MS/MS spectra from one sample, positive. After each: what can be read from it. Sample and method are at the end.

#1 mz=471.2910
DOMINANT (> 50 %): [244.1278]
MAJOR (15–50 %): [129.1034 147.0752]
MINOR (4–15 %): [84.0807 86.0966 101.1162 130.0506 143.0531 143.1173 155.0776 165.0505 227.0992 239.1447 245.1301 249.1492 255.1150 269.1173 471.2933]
C21H39N6O6+; most likely C21H38N6O6 as [M+H]+. No structure assigned. This scan alone may not settle the call. It comes off at 32 s.
Chance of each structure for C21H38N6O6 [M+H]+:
CC(C)C(NC(=O)C(N)CCCCN)C(=O)N1CCCC1C(=O)NC(CCC(N)=O)C(=O)O (in silico), p=14%
none of these, p=86%
Peaks:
84.0807 C5H10N+
86.0966 C5H12N+
130.0506 C5H8NO3+
143.1173 C7H15N2O+
147.0752 C5H11N2O3+
227.0992 C5H15N4O6+
239.1447 C6H19N6O4+
244.1278 C10H18N3O4+
249.1492 C15H21O3+
269.1173 C6H17N6O6+
471.2933 C21H39N6O6+ precursor

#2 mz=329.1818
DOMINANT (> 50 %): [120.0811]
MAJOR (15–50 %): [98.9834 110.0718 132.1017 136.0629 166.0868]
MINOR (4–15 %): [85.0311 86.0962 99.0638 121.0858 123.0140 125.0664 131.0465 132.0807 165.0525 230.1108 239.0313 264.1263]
Best ion formula, uncertain: C14H25N4O5+. This spectrum alone may not be enough to confirm it. It comes off at 35 s.
Chance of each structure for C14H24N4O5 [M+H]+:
Val-Pro-Asn, CC(C)C(N)C(=O)N1CCCC1C(=O)NC(CC(N)=O)C(=O)O, p=17%
none of these, p=83%
Peaks:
86.0962 C5H12N+
110.0718 C5H8N3+
120.0811 C8H10N+
132.0807 C9H10N+ (loss of C5H15N3O5)
132.1017 C6H14NO2+ (loss of C8H11N3O3)
166.0868 C9H12NO2+ (loss of C5H13N3O3)

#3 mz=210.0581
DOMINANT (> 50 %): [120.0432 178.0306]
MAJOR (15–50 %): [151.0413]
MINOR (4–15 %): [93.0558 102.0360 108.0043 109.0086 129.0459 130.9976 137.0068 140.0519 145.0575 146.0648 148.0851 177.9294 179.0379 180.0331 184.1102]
C10H12NO2S+; most likely C10H11NO2S as [M+H]+. No structure assigned. It comes off at 258 s.
Chance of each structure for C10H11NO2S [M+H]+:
Aerugine, OCC1CSC(c2ccccc2O)=N1, p=29%
none of these, p=71%
Peaks:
102.0360 C4H8NS+ (loss of C6H4O2)
120.0432 C7H6NO+ (loss of C3H6OS)
140.0519 C7H10NS+ (loss of C3H2O2)
178.0306 C9H8NOS+ (loss of CH4O)

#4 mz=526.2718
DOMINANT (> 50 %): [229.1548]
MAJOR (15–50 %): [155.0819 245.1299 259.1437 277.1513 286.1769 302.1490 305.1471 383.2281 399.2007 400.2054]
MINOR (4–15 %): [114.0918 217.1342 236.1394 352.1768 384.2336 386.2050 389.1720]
By mass alone: 114.0918 C6H12NO+. It comes off at 266 s.

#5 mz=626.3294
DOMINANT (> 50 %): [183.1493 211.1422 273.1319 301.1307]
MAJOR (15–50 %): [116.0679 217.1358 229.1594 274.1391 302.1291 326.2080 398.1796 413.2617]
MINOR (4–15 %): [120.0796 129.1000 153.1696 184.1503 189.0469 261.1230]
C31H44N7O7+; most likely C31H43N7O7 as [M+H]+. No structure assigned. This scan alone may not settle the call. It comes off at 294 s.
Peaks:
120.0796 C8H10N+
183.1493 C10H19N2O+
229.1594 C16H21O+
261.1230 C14H17N2O3+
302.1291 C19H16N3O+

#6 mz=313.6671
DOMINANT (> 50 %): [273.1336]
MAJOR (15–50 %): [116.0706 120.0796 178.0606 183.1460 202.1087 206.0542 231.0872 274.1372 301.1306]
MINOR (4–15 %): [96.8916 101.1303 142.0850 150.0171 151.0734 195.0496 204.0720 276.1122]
Unknown. It comes off at 297 s.

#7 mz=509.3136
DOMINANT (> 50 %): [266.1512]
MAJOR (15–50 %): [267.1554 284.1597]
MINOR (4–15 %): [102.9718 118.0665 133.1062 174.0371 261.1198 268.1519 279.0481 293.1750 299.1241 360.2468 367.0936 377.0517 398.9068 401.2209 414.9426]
Best ion formula, uncertain: C32H42N2NaO2+. This scan alone may not settle the call. It comes off at 329 s.
Peaks:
284.1597 C16H23NNaO2+

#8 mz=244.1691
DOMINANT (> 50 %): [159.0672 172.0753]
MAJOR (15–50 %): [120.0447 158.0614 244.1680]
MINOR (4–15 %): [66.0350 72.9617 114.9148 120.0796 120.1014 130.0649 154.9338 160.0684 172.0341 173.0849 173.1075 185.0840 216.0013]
C16H22NO+; most likely C16H21NO as [M+H]+. No structure assigned. Likely class: Quinolines and derivatives. It comes off at 345 s.
Peaks:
66.0350 C4H4N+ (loss of C12H18O)
120.0447 C7H6NO+ (loss of C9H16)
120.0796 C8H10N+ (loss of C8H12O)
130.0649 C9H8N+ (loss of C7H14O)
172.0753 C11H10NO+ (loss of C5H12)
244.1680 C16H22NO+ precursor

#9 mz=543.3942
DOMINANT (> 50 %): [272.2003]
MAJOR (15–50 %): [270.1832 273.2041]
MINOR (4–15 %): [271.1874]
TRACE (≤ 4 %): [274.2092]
Best ion formula, uncertain: C36H51N2O2+. This scan alone may not settle the call. It comes off at 379 s.
Peaks:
270.1832 C18H24NO+
272.2003 C18H26NO+

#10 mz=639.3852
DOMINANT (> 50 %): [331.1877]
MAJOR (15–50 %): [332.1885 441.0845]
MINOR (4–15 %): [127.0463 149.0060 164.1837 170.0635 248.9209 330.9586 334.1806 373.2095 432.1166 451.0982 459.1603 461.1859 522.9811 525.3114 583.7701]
Best ion formula, uncertain: C36H56NaO8+. Some main peaks are unassigned, so the spectrum may be mixed. It comes off at 402 s.

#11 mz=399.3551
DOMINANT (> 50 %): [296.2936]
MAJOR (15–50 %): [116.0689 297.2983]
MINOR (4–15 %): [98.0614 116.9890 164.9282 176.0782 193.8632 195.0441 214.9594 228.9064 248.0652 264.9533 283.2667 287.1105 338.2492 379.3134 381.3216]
C23H47N2O3+; most likely C23H46N2O3 as [M+H]+. No structure assigned. This scan alone may not settle the call. It comes off at 405 s.
Chance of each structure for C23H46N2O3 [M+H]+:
pendecamaine, CCCCCCCCCCCCCCCC(=O)NCCC[N+](C)(C)CC(=O)[O-], p=40%
none of these, p=60%
Peaks:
116.0689 C5H10NO2+
296.2936 C19H38NO+ (loss of C4H9NO2)

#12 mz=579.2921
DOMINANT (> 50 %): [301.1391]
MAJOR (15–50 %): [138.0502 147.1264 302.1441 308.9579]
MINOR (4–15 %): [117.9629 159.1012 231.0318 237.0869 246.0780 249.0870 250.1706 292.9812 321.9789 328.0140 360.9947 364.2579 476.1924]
Best ion formula, uncertain: C32H44NaO8+. This scan alone may not settle the call. It comes off at 442 s.

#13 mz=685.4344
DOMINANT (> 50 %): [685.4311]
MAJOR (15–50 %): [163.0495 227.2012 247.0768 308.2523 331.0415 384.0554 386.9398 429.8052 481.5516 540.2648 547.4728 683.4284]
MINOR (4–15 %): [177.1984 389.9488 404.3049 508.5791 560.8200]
Composition C42H63NaO4P+; not identified further. This ion alone may not settle the call. Some main peaks are unassigned, so the spectrum may be mixed. It comes off at 444 s.

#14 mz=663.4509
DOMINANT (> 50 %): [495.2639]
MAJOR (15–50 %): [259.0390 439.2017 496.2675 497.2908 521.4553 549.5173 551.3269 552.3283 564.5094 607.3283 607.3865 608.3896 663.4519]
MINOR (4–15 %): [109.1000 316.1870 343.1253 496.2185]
C42H64O4P+; most likely C42H63O4P as [M+H]+. No structure assigned. Some main peaks are unassigned, so the spectrum may be mixed. It comes off at 478 s.

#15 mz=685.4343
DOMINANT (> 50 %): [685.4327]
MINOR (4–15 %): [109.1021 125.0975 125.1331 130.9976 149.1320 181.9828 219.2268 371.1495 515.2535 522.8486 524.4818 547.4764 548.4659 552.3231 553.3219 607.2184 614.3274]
Composition C42H63NaO4P+; not identified further. This ion alone may not settle the call. It comes off at 481 s.

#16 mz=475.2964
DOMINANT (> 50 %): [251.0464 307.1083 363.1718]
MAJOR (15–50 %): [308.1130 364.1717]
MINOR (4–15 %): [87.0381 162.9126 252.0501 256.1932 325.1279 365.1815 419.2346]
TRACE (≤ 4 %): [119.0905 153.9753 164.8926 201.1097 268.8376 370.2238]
C28H44O4P+; most likely C28H43O4P as [M+H]+. No structure assigned. Likely class: Organic phosphoric acids and derivatives. It comes off at 505 s.
Chance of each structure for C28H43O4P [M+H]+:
bis(2,4-ditert-butylphenyl) hydrogen phosphate, CC(C)(C)c1ccc(OP(=O)(O)Oc2ccc(C(C)(C)C)cc2C(C)(C)C)c(C(C)(C)C)c1, p=30%
bis(2,6-ditert-butylphenyl) hydrogen phosphate, CC(C)(C)c1cccc(C(C)(C)C)c1OP(=O)(O)Oc1c(C(C)(C)C)cccc1C(C)(C)C, p=7%
CC(C)(C)CC(C)(C)c1ccc(OP(=O)(O)Oc2ccc(C(C)(C)CC(C)(C)C)cc2)cc1, p=4%
bis(3,5-ditert-butylphenyl) hydrogen phosphate, CC(C)(C)c1cc(OP(=O)(O)Oc2cc(C(C)(C)C)cc(C(C)(C)C)c2)cc(C(C)(C)C)c1, p=3%
none of these, p=56%
Peaks:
307.1083 C16H20O4P+ (loss of C12H24)
363.1718 C20H28O4P+ (loss of C8H16)
419.2346 C24H36O4P+ (loss of C4H8)

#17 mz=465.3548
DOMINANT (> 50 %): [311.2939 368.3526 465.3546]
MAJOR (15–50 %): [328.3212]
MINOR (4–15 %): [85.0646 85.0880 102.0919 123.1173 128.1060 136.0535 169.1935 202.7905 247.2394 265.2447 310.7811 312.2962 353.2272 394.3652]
By mass alone: 169.1935 C12H25+, 123.1173 C9H15+, 102.0919 C5H12NO+. It comes off at 509 s.

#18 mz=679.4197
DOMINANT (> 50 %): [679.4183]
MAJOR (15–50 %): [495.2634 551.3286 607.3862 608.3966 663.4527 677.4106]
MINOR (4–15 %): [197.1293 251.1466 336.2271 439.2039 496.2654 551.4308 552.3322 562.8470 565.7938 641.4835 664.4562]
Best ion formula, uncertain: C39H60NaO8+. This ion alone may not settle the call. It comes off at 512 s.

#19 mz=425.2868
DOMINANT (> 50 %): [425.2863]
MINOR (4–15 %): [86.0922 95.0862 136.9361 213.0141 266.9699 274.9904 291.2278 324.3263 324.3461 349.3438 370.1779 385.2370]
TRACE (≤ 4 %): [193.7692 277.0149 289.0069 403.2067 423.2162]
Best ion formula, uncertain: C22H42NaO6+. This scan alone may not settle the call. It comes off at 518 s.

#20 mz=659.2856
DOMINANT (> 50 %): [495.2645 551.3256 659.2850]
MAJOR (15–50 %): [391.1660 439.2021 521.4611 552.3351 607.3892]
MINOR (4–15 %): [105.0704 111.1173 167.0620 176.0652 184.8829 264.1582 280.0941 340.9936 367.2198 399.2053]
By mass alone: 111.1173 C8H15+, 105.0704 C8H9+. It comes off at 523 s.

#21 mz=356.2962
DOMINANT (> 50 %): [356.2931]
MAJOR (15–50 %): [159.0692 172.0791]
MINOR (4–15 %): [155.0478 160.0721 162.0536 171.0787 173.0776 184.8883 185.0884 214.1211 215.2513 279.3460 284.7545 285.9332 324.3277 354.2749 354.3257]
Best ion formula, uncertain: C24H38NO+. This scan alone may not settle the call. It comes off at 523 s.

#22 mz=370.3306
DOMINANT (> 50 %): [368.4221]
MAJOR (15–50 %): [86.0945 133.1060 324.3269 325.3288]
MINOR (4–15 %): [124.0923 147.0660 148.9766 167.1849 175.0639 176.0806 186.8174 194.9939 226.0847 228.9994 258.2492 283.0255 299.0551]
Best ion formula, uncertain: C22H44NO3+. Some main peaks are unassigned, so the spectrum may be mixed. It comes off at 533 s.

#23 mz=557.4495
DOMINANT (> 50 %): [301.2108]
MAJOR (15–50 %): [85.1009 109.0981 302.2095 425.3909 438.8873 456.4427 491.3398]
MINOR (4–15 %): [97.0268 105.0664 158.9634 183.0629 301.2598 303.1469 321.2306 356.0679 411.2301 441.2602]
Best ion formula, uncertain: C31H61N2O6+. This scan alone may not settle the call. It comes off at 541 s.

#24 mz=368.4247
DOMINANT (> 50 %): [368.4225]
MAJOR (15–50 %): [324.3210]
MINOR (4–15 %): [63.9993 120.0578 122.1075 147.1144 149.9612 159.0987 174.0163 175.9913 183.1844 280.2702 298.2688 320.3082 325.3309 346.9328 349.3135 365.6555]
Best ion formula, uncertain: C25H54N+. It comes off at 553 s.

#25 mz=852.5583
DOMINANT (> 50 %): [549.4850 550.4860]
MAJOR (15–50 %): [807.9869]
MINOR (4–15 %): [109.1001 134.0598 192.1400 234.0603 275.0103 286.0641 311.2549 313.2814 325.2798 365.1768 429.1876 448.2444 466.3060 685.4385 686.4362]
Tentatively the lipid PI 34:2 (C43H79O13P, [M+NH4]+). It comes off at 556 s.
Peaks:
109.1001 C8H13+
234.0603 C8H12NO7+
311.2549 C19H35O3+
549.4850 C35H65O4+

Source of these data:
Source given for the study: Homo sapiens
Instrument: maXis
Preparation in this study: Isolates grown on Todd Hewitt agar plates, extracted and analyzed by LC-MS on a maXis qTOF.
Material: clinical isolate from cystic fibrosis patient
Medium: Todd Hewitt agar
Dataset: CF Strains Todd Hewitt Agar
Accession: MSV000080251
